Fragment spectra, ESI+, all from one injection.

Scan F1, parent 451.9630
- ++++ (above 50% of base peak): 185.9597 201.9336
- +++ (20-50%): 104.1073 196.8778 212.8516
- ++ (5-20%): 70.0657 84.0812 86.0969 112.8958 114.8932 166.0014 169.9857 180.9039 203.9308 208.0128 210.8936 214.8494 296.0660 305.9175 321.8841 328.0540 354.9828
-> Likely inorganic or metal-containing ion. Confidence 0.80. RT = 0.3 min

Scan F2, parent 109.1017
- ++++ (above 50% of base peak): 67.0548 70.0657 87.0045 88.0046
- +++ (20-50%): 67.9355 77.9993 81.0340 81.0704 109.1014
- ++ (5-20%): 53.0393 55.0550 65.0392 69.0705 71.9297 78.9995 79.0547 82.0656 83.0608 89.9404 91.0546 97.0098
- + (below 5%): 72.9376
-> Neutral losses: C2H4 to 81.0704, C3H6 to 67.0548, C4H8 to 53.0393. Small ions: 81.0704 C6H9+, 79.0547 C6H7+, 69.0705 C5H9+, 67.0548 C5H7+, 65.0392 C5H5+, 55.0550 C4H7+, 53.0393 C4H5+. RT = 0.2 min

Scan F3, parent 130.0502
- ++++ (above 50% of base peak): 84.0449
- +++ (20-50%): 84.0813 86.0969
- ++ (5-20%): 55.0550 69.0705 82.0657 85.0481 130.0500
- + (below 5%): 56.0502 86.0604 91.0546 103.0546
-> Likely Pyroglutamic acid, O=C1CCC(C(=O)O)N1 or a close isomer (C5H7NO3, [M+H]+). Confidence 0.76. RT = 0.2 min.
Peak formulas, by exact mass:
- 130.0500 C5H8NO3+ (precursor)
- 86.0604 C4H8NO+ loss of CO2
- 84.0449 C4H6NO+ loss of CH2O2
- 56.0502 C3H6N+ loss of C2H2O3
- 55.0550 C4H7+ loss of CHNO3
Ranked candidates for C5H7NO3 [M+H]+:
- Pyroglutamic acid, O=C1CCC(C(=O)O)N1 (0.38)
- 4-hydroxy-2,3-dihydro-1H-pyrrole-2-carboxylic acid, O=C(O)C1CC(O)=CN1 (0.03)
- something else (0.59)

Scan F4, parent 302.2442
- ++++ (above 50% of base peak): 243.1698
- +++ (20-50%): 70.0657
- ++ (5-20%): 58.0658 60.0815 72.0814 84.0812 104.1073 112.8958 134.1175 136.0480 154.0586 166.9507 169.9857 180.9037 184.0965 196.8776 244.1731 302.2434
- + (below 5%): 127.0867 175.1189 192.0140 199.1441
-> Tentative composition C15H32N3O3+. Confidence 0.78. RT = 0.3 min.
Peak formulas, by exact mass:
- 302.2434 C15H32N3O3+ (precursor)
- 243.1698 C12H23N2O3+ loss of C3H9N
- 199.1441 C10H19N2O2+ loss of C5H13NO
- 134.1175 C6H16NO2+ loss of C9H16N2O
- 127.0867 C6H11N2O+ loss of C9H21NO2
- 104.1073 C5H14NO+ loss of C10H18N2O2
- 84.0812 C5H10N+
- 72.0814 C4H10N+
- 70.0657 C4H8N+
- 60.0815 C3H10N+
- 58.0658 C3H8N+

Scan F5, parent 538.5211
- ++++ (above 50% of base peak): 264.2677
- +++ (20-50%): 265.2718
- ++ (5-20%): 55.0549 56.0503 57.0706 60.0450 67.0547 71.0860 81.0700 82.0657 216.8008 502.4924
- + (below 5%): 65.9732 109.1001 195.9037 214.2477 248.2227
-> Likely the lipid Cer 34:1;O2 (C34H67NO3, [M+H]+). This scan alone may not settle the call. Confidence 0.79. RT = 0.2 min.
Peak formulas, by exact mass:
- 264.2677 C18H34N+
- 248.2227 C13H30NO3+
- 82.0657 C5H8N+
- 81.0700 C6H9+
- 71.0860 C5H11+
- 67.0547 C5H7+
- 60.0450 C2H6NO+
- 57.0706 C4H9+
- 56.0503 C3H6N+
- 55.0549 C4H7+

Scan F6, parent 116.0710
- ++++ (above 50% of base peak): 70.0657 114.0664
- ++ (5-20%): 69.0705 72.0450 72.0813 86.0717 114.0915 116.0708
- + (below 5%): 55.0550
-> The ion is C5H10NO2+. May be an in-source fragment. Some main peaks are unassigned, so the spectrum may be mixed. RT = 0.2 min

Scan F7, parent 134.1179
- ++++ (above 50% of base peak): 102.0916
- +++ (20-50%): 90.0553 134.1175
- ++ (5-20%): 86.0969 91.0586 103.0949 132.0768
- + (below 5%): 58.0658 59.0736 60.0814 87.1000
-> Likely formula C6H16NO2 ([M]+, ion C6H16NO2+). This scan alone may not settle the call. Confidence 0.70. RT = 0.3 min.
Peak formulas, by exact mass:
- 134.1175 C6H16NO2+ (precursor)
- 102.0916 C5H12NO+ loss of CH4O
- 90.0553 C3H8NO2+ loss of C3H8
- 86.0969 C5H12N+ loss of CH4O2
- 60.0814 C3H10N+ loss of C3H6O2
Ranked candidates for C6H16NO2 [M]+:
- COC(O)C[N+](C)(C)C (in silico) (0.16)
- something else (0.84)

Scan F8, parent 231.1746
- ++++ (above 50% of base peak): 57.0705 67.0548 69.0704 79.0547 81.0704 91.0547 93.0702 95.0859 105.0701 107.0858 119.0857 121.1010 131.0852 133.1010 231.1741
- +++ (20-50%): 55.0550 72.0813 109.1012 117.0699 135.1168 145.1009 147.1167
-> Small ions: 147.1167 C11H15+, 145.1009 C11H13+, 135.1168 C10H15+, 133.1010 C10H13+, 131.0852 C10H11+, 121.1010 C9H13+, 119.0857 C9H11+, 117.0699 C9H9+, 109.1012 C8H13+, 107.0858 C8H11+, 105.0701 C8H9+, 95.0859 C7H11+, 93.0702 C7H9+, 91.0547 C7H7+, 81.0704 C6H9+, 79.0547 C6H7+, 69.0704 C5H9+, 67.0548 C5H7+, 57.0705 C4H9+, 55.0550 C4H7+. RT = 0.2 min

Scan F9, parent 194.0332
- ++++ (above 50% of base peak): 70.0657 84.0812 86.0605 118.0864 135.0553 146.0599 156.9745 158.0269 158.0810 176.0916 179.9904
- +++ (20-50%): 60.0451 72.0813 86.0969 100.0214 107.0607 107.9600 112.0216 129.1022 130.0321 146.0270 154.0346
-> Tentative composition C6H9KN3O2+. Some main peaks are unassigned, so the spectrum may be mixed. RT = 0.3 min

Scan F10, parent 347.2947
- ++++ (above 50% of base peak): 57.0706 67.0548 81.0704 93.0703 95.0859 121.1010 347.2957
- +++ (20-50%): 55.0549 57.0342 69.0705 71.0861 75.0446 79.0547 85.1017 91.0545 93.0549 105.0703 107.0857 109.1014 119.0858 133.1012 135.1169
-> Likely the lipid FA 23:4 (C23H38O2, [M+H]+). Confidence 0.71. RT = 0.2 min.
Peak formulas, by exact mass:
- 347.2957 C23H39O2+ (precursor)
- 135.1169 C10H15+
- 133.1012 C10H13+
- 121.1010 C9H13+
- 119.0858 C9H11+
- 109.1014 C8H13+
- 107.0857 C8H11+
- 105.0703 C8H9+
- 95.0859 C7H11+
- 93.0703 C7H9+
- 91.0545 C7H7+
- 85.1017 C6H13+
- 81.0704 C6H9+
- 79.0547 C6H7+
- 75.0446 C3H7O2+
- 71.0861 C5H11+
- 69.0705 C5H9+
- 67.0548 C5H7+
- 57.0706 C4H9+
- 57.0342 C3H5O+
- 55.0549 C4H7+

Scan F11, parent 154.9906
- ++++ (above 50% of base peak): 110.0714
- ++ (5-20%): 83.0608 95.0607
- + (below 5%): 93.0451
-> Probably not a sample metabolite as such: iron adduct ion, FeC4H7N2O+. This scan alone may not settle the call. Confidence 0.92. RT = 0.2 min

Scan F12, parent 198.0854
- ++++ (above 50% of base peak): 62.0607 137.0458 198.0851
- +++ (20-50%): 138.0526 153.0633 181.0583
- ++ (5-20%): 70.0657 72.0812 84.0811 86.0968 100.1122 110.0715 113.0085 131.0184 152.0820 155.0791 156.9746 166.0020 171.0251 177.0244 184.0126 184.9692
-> Likely Citrulline, NC(=O)NCCCC(N)C(=O)O (C6H13N3O3, [M+Na]+). This scan alone may not settle the call. Confidence 0.80. RT = 0.3 min.
Peak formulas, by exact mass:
- 198.0851 C6H13N3NaO3+ (precursor)
- 181.0583 C6H10N2NaO3+ loss of NH3
- 155.0791 C5H12N2NaO2+ loss of HNCO
- 153.0633 C5H10N2NaO2+ loss of CH3NO
- 138.0526 C5H9NNaO2+ loss of CH4N2O
- 110.0715 C5H8N3+ loss of CH5NaO3
- 86.0968 C5H12N+ loss of CHN2NaO3
- 84.0811 C5H10N+ loss of CH3N2NaO3
- 72.0812 C4H10N+ loss of C2H3N2NaO3
- 70.0657 C4H8N+ loss of C2H5N2NaO3
- 62.0607 C2H8NO+ loss of C4H5N2NaO2
Ranked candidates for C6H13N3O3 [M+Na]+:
- Citrulline, NC(=O)NCCCC(N)C(=O)O (0.80)
- something else (0.20)

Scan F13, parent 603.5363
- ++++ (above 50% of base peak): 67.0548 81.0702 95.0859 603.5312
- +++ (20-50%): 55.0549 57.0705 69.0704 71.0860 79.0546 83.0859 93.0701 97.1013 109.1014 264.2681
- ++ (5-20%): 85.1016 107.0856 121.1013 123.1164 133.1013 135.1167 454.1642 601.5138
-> Candidate ion formulas, none certain: C39H71O4+, score 0.84. If right, neutral C39H70O4, [M+H]+. Assuming C39H71O4+: peaks explained: 135.1167 C10H15+, 133.1013 C10H13+, 123.1164 C9H15+, 121.1013 C9H13+, 109.1014 C8H13+, 107.0856 C8H11+, 97.1013 C7H13+, 95.0859 C7H11+, 93.0701 C7H9+, 85.1016 C6H13+, 83.0859 C6H11+, 81.0702 C6H9+, 79.0546 C6H7+, 71.0860 C5H11+, 69.0704 C5H9+, 67.0548 C5H7+, 57.0705 C4H9+, 55.0549 C4H7+. RT = 0.2 min

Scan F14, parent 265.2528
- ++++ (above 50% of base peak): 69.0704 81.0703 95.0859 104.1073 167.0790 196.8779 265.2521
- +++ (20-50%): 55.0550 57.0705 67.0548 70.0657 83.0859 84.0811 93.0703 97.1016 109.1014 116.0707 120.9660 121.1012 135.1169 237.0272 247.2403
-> Small ions: 135.1169 C10H15+, 121.1012 C9H13+, 109.1014 C8H13+, 97.1016 C7H13+, 95.0859 C7H11+, 93.0703 C7H9+, 83.0859 C6H11+, 81.0703 C6H9+, 69.0704 C5H9+, 67.0548 C5H7+, 57.0705 C4H9+, 55.0550 C4H7+. RT = 0.2 min

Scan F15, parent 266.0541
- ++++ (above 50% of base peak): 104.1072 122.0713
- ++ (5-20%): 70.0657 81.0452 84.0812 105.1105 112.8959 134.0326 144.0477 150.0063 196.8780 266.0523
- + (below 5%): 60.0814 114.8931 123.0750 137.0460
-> Small ions: 122.0713 C6H8N3+, 84.0812 C5H10N+, 81.0452 C4H5N2+, 70.0657 C4H8N+. RT = 0.3 min

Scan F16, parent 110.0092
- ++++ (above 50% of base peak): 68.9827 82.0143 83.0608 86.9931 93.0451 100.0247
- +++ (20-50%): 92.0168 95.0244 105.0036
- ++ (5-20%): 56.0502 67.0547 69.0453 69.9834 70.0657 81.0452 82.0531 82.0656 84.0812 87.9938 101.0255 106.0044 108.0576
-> Probably not a sample metabolite as such: magnesium adduct ion, MgC3H4NO2+. Confidence 0.80. RT = 0.3 min

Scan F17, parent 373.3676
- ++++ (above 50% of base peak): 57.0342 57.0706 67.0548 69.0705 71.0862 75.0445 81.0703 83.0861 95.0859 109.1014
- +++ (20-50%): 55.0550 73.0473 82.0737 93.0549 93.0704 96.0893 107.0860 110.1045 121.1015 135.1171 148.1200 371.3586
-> A weak lead: MG O-20:0, C23H48O3, [M+H]+. Confidence 0.66. RT = 0.2 min.
Peak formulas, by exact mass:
- 135.1171 C10H15+
- 121.1015 C9H13+
- 109.1014 C8H13+
- 107.0860 C8H11+
- 95.0859 C7H11+
- 93.0704 C7H9+
- 93.0549 C3H9O3+
- 83.0861 C6H11+
- 81.0703 C6H9+
- 75.0445 C3H7O2+
- 71.0862 C5H11+
- 69.0705 C5H9+
- 67.0548 C5H7+
- 57.0706 C4H9+
- 57.0342 C3H5O+
- 55.0550 C4H7+

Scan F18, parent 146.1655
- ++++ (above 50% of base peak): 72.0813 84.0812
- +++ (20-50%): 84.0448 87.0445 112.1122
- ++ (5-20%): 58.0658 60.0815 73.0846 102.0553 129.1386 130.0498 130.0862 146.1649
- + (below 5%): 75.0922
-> spermidine, NCCCCNCCCN; C7H19N3, [M+H]+. No standard was run. Some main peaks are unassigned, so the spectrum may be mixed. RT = 0.3 min

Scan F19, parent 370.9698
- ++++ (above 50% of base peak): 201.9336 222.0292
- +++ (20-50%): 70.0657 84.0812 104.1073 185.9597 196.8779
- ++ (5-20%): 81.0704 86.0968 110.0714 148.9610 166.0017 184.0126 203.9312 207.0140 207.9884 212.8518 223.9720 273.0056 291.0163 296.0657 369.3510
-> Small ions: 110.0714 C5H8N3+, 104.1073 C5H14NO+, 86.0968 C5H12N+, 84.0812 C5H10N+, 81.0704 C6H9+, 70.0657 C4H8N+. RT = 0.3 min

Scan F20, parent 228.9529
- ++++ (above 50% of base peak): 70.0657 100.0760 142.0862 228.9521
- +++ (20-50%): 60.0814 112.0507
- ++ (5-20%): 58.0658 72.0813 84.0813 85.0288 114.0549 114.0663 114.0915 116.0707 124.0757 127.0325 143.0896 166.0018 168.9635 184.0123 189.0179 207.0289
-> Unassigned. RT = 0.3 min

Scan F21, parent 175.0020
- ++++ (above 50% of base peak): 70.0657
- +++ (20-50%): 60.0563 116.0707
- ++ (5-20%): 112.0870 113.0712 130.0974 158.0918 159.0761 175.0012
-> Tentative composition C5H4KN4O+. Another ion of the same compound would help confirm this. Some main peaks are unassigned, so the spectrum may be mixed. RT = 0.3 min

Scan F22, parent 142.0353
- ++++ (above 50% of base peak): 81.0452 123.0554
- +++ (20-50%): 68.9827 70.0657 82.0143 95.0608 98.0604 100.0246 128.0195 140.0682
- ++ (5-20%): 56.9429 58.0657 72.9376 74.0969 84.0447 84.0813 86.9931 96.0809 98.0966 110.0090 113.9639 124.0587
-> Neutral losses: CH4O to 110.0090, C2H2O to 100.0246, C2H4O2 to 82.0143. RT = 0.3 min

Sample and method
Species: Mus musculus
Instrument: Q Exactive Plus
Preparation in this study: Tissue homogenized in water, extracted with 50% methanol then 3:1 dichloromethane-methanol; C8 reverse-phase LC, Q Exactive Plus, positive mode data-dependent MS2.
Intestine segment position: B
Treatment: benznidazole
Time: 10 days of treatment
Health: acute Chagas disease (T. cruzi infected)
Material: large intestine tissue
Project: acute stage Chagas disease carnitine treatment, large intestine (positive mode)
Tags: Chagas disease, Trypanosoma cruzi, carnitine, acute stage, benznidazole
